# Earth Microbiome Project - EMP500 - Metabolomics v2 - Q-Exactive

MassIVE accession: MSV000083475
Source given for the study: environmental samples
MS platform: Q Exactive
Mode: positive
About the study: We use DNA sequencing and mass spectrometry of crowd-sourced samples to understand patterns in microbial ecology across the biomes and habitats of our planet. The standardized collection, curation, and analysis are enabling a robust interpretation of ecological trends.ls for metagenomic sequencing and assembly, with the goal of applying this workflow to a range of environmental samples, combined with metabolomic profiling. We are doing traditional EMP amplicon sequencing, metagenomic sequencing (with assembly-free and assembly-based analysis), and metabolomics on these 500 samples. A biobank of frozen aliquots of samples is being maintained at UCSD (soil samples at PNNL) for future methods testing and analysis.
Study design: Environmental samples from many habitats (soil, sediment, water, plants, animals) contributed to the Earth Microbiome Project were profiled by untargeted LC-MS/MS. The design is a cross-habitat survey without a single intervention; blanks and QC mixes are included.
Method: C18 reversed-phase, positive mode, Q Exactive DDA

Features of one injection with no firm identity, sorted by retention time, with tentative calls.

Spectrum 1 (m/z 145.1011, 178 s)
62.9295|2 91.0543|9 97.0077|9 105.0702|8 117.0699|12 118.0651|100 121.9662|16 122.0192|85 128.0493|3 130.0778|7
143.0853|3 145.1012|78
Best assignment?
The ion is C11H13+. This scan alone may not settle the call. Much of the strong signal is not assigned to this ion.

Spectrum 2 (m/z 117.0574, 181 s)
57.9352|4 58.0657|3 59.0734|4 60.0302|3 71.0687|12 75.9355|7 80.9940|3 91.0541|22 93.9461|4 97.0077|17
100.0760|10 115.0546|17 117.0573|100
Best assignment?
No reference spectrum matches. No formula scored well.

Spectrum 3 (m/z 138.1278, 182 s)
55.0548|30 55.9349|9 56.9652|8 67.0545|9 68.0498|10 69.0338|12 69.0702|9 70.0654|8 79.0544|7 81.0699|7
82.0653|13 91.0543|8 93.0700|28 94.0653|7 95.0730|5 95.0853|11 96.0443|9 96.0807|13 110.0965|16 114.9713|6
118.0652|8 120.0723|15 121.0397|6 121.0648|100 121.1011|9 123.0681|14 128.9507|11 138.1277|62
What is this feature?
Ion formula probably C9H16N+.

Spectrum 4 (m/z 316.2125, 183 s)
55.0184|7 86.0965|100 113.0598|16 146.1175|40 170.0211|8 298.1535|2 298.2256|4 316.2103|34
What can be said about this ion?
Likely formula C16H29NO5 ([M+H]+, ion C16H30NO5+). This scan alone may not settle the call.
Structure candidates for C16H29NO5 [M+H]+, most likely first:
  CC(C)CC(NC(=O)CCCCCCCCC(=O)O)C(=O)O (in silico) (0.08)
  CCC(C)C(NC(=O)CCCCCCCCC(=O)O)C(=O)O (in silico) (0.04)
  none of these (0.88)
Peaks:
  55.0184 = C3H3O+
  86.0965 = C5H12N+
  113.0598 = C6H9O2+
  146.1175 = C7H16NO2+
  316.2103 = C16H30NO5+ (precursor)

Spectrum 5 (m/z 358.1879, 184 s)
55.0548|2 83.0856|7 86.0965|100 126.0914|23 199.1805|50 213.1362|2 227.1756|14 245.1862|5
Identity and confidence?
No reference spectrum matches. No formula scored well. Low-mass fragments fit 126.0914 C7H12NO+, 86.0965 C5H12N+, 83.0856 C6H11+. Often a marker: 86.0965 (leucine or isoleucine immonium); isomers are possible.

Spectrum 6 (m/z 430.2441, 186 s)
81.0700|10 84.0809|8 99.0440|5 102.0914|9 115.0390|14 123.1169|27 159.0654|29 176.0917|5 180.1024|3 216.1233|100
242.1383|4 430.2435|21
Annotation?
[M+H]+ of C21H35NO8, probably COC(=O)CCC(=O)OCCN1C(C)(C)CC(OC(=O)CCC(=O)OC)CC1(C)C.
Structure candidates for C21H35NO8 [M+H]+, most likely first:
  COC(=O)CCC(=O)OCCN1C(C)(C)CC(OC(=O)CCC(=O)OC)CC1(C)C (0.78)
  none of these (0.22)
Peaks:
  81.0700 = C6H9+
  84.0809 = C5H10N+ tetrahydropyridinium (piperidine type)
  99.0440 = C5H7O2+
  102.0914 = C5H12NO+
  115.0390 = C5H7O3+ from *C(=O)CCC(=O)OC
  123.1169 = C9H15+
  159.0654 = C7H11O4+ from *CCOC(=O)CCC(=O)OC
  176.0917 = C7H14NO4+
  216.1233 = C10H18NO4+
  242.1383 = C12H20NO4+
  430.2435 = C21H36NO8+ (precursor)

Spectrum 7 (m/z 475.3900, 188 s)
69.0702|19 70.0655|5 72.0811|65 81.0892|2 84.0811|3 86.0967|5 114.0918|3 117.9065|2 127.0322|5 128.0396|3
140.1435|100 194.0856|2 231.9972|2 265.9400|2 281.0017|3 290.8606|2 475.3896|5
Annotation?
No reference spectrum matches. Ranked ion formulas (unconfirmed): C29H51N2O3+ (score 0.84, explains 68%). If right, neutral C29H50N2O3, [M+H]+. Under C29H51N2O3+: peaks explained: 140.1435 C9H18N+, 86.0967 C5H12N+, 72.0811 C4H10N+, 70.0655 C4H8N+, 69.0702 C5H9+.

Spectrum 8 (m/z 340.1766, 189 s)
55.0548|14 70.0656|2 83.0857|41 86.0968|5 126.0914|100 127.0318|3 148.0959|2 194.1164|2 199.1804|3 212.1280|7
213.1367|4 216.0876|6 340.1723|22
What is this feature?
Ion formula probably C17H26NO6+.
Peaks:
  55.0548 = C4H7+
  83.0857 = C6H11+
  86.0968 = C5H12N+
  126.0914 = C7H12NO+
  212.1280 = C11H18NO3+
  216.0876 = C9H14NO5+
  340.1723 = C17H26NO6+ (precursor)

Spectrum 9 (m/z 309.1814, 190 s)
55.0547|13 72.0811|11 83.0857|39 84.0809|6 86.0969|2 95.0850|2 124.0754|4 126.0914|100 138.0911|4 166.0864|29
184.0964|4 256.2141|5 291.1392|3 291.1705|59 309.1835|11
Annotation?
Ion formula probably C16H25N2O4+. This scan alone may not settle the call.
Peaks:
  55.0547 = C4H7+
  72.0811 = C4H10N+
  83.0857 = C6H11+
  84.0809 = C5H10N+
  124.0754 = C7H10NO+
  126.0914 = C7H12NO+
  138.0911 = C8H12NO+
  166.0864 = C9H12NO2+
  184.0964 = C9H14NO3+
  291.1705 = C16H23N2O3+
  309.1835 = C16H25N2O4+ (precursor)

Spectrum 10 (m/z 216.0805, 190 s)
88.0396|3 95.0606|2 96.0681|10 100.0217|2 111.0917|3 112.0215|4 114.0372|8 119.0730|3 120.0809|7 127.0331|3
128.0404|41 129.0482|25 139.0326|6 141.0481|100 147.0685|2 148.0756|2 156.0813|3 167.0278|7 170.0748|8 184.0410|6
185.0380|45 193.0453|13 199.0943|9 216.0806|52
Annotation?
[M+H]+ of C8H13N3O2S; best candidate, uncertain: Ovothiol B, CNC(Cc1c(S)ncn1C)C(=O)O. Likely class: Carboxylic acids and derivatives.
Structure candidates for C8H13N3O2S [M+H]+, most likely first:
  Ovothiol B, CNC(Cc1c(S)ncn1C)C(=O)O (0.55)
  none of these (0.45)
Peaks:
  112.0215 = C5H6NS+
  114.0372 = C5H8NS+
  120.0809 = C8H10N+
  129.0482 = C5H9N2S+
  139.0326 = C6H7N2S+
  141.0481 = C6H9N2S+
  167.0278 = C7H7N2OS+
  170.0748 = C7H12N3S+
  185.0380 = C7H9N2O2S+
  216.0806 = C8H14N3O2S+ (precursor)

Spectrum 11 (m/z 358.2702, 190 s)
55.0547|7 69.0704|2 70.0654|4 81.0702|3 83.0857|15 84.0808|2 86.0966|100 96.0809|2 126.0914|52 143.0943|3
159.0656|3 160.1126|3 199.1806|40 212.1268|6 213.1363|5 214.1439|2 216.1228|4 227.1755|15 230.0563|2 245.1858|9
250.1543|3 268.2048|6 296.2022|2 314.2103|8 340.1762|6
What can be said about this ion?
[M+H]+ of C18H35N3O4; a weak lead is Leu-Leu-Ile, CCC(C)C(NC(=O)C(CC(C)C)NC(=O)C(N)CC(C)C)C(=O)O or something close to it.
Peaks:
  55.0547 = C4H7+
  70.0654 = C4H8N+
  83.0857 = C6H11+
  86.0966 = C5H12N+
  126.0914 = C7H12NO+
  199.1806 = C11H23N2O+
  216.1228 = C10H18NO4+
  227.1755 = C12H23N2O2+
  245.1858 = C12H25N2O3+

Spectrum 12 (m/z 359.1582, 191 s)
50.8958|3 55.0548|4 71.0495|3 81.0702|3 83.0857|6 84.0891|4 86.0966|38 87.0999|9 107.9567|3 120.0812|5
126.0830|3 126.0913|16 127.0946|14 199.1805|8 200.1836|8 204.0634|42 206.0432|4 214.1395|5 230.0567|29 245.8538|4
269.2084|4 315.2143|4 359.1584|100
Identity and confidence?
Ion formula probably C17H24N2NaO5+.
Peaks:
  55.0548 = C4H7+
  71.0495 = C4H7O+
  81.0702 = C6H9+
  83.0857 = C6H11+
  86.0966 = C5H12N+
  120.0812 = C8H10N+
  126.0913 = C7H12NO+
  204.0634 = C9H11NNaO3+
  206.0432 = C8H9NNaO4+
  359.1584 = C17H24N2NaO5+ (precursor)

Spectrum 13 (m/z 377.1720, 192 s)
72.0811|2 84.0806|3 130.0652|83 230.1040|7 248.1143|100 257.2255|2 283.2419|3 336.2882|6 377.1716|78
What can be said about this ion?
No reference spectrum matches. No formula scored well. Low-mass fragments fit 130.0652 C9H8N+. Often a marker: 130.0652 (indole methylene); isomers are possible.

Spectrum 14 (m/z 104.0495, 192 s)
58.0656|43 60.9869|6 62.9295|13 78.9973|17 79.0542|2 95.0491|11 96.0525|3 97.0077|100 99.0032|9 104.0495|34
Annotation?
Ion formula probably C7H6N+. This ion alone may not settle the call. Much of the strong signal is not assigned to this ion.

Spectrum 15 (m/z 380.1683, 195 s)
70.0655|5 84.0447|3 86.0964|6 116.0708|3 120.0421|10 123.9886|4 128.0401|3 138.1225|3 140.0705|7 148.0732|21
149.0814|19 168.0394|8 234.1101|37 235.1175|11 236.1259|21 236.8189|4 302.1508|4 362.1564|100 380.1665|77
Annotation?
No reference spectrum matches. No formula scored well. Neutral losses: C6H10O4 to 234.1101. Low-mass fragments fit 140.0705 C7H10NO2+, 86.0964 C5H12N+, 70.0655 C4H8N+.

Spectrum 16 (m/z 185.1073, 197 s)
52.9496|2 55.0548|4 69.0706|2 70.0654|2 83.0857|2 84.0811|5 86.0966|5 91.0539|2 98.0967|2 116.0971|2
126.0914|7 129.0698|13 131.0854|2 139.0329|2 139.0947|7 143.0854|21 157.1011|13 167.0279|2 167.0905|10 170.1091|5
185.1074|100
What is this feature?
Likely formula C12H12N2 ([M+H]+, ion C12H13N2+).

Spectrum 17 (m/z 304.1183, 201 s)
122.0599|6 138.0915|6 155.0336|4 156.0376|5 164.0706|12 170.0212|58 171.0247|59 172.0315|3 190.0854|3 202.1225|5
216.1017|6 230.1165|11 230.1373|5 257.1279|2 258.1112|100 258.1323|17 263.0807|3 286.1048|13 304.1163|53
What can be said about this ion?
The ion is C16H18NO5+. This scan alone may not settle the call.

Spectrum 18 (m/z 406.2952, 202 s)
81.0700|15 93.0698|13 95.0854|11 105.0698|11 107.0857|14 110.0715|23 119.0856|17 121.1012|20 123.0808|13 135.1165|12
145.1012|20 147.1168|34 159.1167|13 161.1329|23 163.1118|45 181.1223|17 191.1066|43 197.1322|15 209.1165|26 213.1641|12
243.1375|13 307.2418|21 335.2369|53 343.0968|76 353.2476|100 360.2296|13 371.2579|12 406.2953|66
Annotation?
Likely formula C24H36O4 ([M+NH4]+, ion C24H40NO4+). Likely class: Steroids and steroid derivatives.
Structure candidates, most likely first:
  3,12-Diketocholanic acid, CC(CCC(=O)O)C1CCC2C3CCC4CC(=O)CCC4(C)C3CC(=O)C12C as [M+NH4]+ (0.37)
  CC(CCC(N)=O)C1CCC2C3C(O)CC4CC(O)CCC4(C)C3CC(=O)C12C as [M+H]+ (0.10)
  none of these (0.53)
Peaks:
  81.0700 = C6H9+
  93.0698 = C7H9+
  95.0854 = C7H11+
  105.0698 = C8H9+
  107.0857 = C8H11+
  119.0856 = C9H11+
  123.0808 = C8H11O+
  159.1167 = C12H15+
  161.1329 = C12H17+
  163.1118 = C11H15O+
  181.1223 = C11H17O2+
  191.1066 = C12H15O2+
  197.1322 = C15H17+
  209.1165 = C12H17O3+
  213.1641 = C16H21+
  307.2418 = C23H31+
  335.2369 = C24H31O+
  353.2476 = C24H33O2+
  360.2296 = C22H32O4+•
  371.2579 = C24H35O3+
  406.2953 = C24H40NO4+ (precursor)

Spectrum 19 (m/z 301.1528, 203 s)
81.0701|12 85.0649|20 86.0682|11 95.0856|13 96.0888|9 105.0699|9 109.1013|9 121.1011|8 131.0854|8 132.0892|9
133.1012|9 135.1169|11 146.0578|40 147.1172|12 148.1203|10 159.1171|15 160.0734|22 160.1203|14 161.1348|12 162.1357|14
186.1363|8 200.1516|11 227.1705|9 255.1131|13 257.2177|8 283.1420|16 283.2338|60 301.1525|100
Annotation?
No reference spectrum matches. No formula scored well. Neutral losses: H2O to 283.1420. Low-mass fragments fit 159.1171 C12H15+, 131.0854 C10H11+, 109.1013 C8H13+, 105.0699 C8H9+, 95.0856 C7H11+, 85.0649 C5H9O+, 81.0701 C6H9+.
